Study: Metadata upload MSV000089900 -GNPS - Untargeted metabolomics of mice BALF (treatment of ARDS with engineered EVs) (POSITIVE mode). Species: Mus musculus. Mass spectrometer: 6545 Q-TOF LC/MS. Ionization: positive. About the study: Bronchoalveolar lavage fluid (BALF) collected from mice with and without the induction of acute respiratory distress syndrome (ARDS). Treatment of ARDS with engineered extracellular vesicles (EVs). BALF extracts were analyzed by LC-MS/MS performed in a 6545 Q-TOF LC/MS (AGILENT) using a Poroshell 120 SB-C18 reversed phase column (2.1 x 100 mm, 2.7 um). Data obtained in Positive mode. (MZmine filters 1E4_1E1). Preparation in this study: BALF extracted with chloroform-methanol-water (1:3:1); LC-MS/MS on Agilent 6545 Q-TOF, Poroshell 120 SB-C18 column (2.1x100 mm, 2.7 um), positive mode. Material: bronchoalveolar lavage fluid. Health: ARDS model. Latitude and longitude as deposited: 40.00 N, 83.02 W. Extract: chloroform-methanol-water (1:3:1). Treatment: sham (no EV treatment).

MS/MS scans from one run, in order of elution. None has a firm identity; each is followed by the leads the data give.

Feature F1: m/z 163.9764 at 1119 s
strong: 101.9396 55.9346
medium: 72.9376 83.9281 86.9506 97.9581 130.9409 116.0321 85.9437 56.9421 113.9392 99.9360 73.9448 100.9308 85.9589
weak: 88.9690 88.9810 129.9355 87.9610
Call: Reads as inorganic or metal-containing ion.

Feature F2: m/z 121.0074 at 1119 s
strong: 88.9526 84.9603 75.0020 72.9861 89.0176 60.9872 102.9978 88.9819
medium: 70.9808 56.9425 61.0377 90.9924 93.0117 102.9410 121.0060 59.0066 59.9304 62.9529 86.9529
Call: Reads as inorganic or metal-containing ion. This scan alone may not settle the call.

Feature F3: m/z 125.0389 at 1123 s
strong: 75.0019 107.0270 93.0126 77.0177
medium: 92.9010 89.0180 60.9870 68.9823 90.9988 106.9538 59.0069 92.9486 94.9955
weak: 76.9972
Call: Likely aluminium adduct ion: AlC2H10O4+.

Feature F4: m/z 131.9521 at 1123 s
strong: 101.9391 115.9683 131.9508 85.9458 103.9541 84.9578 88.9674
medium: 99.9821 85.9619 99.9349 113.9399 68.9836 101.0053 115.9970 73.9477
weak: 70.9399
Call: Reads as inorganic or metal-containing ion.

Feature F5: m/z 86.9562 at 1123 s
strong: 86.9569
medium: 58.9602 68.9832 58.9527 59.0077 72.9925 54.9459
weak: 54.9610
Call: Reads as inorganic or metal-containing ion. This scan alone may not settle the call.

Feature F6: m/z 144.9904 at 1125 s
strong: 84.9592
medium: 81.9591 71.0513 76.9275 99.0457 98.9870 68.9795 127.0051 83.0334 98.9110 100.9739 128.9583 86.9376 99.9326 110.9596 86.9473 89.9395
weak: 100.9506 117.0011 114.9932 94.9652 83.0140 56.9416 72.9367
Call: Reads as inorganic or metal-containing ion. This scan alone may not settle the call.

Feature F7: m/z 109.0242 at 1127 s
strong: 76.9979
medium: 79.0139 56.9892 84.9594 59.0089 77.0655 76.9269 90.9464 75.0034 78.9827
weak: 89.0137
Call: Precursor loses CH2O to 79.0139, CH4O to 76.9979.

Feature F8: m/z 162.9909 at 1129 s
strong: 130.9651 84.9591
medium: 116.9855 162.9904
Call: Reads as inorganic or metal-containing ion.

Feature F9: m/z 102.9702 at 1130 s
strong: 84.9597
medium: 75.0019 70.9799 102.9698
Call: Reads as inorganic or metal-containing ion.

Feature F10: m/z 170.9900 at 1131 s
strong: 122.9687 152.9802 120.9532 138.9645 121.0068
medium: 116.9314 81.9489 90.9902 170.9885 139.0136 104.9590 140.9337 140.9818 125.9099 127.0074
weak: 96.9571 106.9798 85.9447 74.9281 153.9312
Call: Reads as inorganic or metal-containing ion.

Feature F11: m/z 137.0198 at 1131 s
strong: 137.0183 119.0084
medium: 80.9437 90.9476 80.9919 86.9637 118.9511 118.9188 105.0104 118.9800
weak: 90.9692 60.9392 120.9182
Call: Reads as inorganic or metal-containing ion. This scan alone may not settle the call.

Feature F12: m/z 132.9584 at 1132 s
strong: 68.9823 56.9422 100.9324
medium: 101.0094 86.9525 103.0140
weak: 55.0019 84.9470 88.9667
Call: Reads as inorganic or metal-containing ion.

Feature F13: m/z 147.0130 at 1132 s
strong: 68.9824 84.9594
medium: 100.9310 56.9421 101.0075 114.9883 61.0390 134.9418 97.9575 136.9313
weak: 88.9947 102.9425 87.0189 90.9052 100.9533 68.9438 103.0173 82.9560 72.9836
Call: Reads as inorganic or metal-containing ion.

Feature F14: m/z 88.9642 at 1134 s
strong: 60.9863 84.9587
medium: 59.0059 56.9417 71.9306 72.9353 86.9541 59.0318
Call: Reads as inorganic or metal-containing ion.

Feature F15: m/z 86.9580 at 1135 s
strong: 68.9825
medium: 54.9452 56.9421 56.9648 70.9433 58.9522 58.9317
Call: Reads as inorganic or metal-containing ion.

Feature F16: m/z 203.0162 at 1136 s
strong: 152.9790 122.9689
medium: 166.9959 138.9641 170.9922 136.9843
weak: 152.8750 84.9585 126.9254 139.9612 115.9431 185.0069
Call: Reads as inorganic or metal-containing ion.

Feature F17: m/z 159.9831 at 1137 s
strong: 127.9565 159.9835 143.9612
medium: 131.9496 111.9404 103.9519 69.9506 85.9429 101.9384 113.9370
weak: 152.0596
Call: Reads as inorganic or metal-containing ion. This scan alone may not settle the call.

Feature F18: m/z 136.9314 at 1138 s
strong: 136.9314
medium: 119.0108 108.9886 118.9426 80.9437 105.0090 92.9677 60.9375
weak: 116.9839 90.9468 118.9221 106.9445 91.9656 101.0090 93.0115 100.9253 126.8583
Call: Reads as inorganic or metal-containing ion.

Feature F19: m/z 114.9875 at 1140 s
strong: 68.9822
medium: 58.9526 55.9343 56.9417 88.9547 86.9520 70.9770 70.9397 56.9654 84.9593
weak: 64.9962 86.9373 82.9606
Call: Reads as inorganic or metal-containing ion.
